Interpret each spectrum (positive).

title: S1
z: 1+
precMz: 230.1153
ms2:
- [230.1154, 999, "precursor"]
- [143.0468, 234, "C8H8NaO+"]
- [156.0784, 174, "C9H11NNa+"]
- [148.1126, 68, "C10H14N+"]
- [171.1021, 40, "C10H14NNa+•"]
- [203.0704, 21]
- [183.9646, 14]
-> C12H17NNaO2+; most likely C12H17NO2 as [M+Na]+. No structure assigned. tR 1.6 min.

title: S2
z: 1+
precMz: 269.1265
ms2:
- [210.0529, 999, "C11H9NNaO2+"]
- [182.0579, 719, "C10H9NNaO+"]
- [269.1257, 339, "precursor"]
- [233.9203, 23]
- [153.1201, 21]
-> C14H18N2NaO2+; most likely C14H18N2O2 as [M+Na]+. No structure assigned. tR 2.7 min.

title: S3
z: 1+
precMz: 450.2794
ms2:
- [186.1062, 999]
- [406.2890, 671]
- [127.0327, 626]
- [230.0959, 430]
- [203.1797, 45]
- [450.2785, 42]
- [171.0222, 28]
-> Precursor loses CO2 to 406.2890. Candidate ion formulas, none certain: C24H40N3O3S+, score 0.71. If right, neutral C24H39N3O3S, [M+H]+. If C24H40N3O3S+: assigned ions: 406.2890 C23H40N3OS+, 230.0959 C9H16N3O2S+, 203.1797 C15H23+, 186.1062 C8H16N3S+, 127.0327 C5H7N2S+. tR 3.3 min.

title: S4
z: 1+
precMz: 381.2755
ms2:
- [159.0766, 999, "C6H11N2O3+"]
- [130.0501, 896, "C5H8NO3+"]
- [142.0501, 722, "C6H8NO3+"]
- [114.0554, 483, "C5H8NO2+"]
- [363.2644, 303, "C21H35N2O3+"]
- [84.0450, 239, "C4H6NO+"]
- [217.1954, 165, "C16H25+"]
- [161.1327, 118, "C12H17+"]
- [381.2743, 117, "precursor"]
- [135.1171, 114, "C10H15+"]
- [113.0713, 113, "C5H9N2O+"]
- [105.0703, 78, "C8H9+"]
- [109.1019, 75, "C8H13+"]
- [81.0707, 68, "C6H9+"]
- [133.1014, 58, "C10H13+"]
- [107.0861, 56, "C8H11+"]
- [147.1171, 55, "C11H15+"]
- [121.1016, 55, "C9H13+"]
- [93.0707, 54, "C7H9+"]
- [123.1172, 53, "C9H15+"]
- [119.0861, 46, "C9H11+"]
- [95.0862, 45, "C7H11+"]
- [191.1794, 38]
- [96.0449, 35]
- [147.0769, 33]
- [79.0550, 21]
-> C21H37N2O4+; most likely C21H36N2O4 as [M+H]+. No structure assigned. tR 3.7 min.

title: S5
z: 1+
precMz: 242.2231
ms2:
- [242.2229, 999, "precursor"]
- [140.1183, 154, "C7H14N3+"]
- [154.1342, 104, "C8H16N3+"]
- [210.1967, 53, "C12H24N3+"]
- [141.1384, 16, "C8H17N2+"]
- [100.1125, 14, "C6H14N+"]
- [159.9686, 10]
-> C13H28N3O+; most likely C13H27N3O as [M+H]+. No structure assigned. tR 3.8 min.

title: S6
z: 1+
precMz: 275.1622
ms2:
- [275.1618, 999, "precursor"]
- [123.0418, 112, "C5H8NaO2+"]
- [210.9513, 44]
- [84.9601, 24]
- [257.2688, 18]
- [257.1511, 18, "C15H22NaO2+"]
- [140.0853, 15]
-> Ion formula probably C15H24NaO3+. tR 4.4 min.

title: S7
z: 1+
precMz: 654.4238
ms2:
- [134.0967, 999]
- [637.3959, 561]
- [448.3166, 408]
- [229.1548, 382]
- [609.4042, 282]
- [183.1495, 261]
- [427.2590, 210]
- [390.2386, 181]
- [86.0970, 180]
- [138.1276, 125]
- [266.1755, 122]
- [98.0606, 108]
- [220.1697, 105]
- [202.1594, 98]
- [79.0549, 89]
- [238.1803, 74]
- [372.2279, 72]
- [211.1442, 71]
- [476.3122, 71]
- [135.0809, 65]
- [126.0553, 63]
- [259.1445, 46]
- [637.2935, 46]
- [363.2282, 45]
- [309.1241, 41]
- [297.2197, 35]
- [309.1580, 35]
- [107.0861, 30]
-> Precursor loses CH3NO to 609.4042. tR 6.1 min.

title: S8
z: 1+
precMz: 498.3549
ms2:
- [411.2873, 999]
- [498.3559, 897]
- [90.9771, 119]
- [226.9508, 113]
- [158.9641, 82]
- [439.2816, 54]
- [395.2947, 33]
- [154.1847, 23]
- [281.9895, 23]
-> Candidate ion formulas, none certain: C26H48N3O6+, score 0.11. tR 6.5 min.

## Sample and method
Organism: Stachytarpheta cayennensis
Instrument: Q Exactive
Run details: latitude and longitude as deposited: 21.64 N, 158.07 W; material: plant; extract: methanol-water (4:1); method: C18 reverse phase, positive mode, Q Exactive
Data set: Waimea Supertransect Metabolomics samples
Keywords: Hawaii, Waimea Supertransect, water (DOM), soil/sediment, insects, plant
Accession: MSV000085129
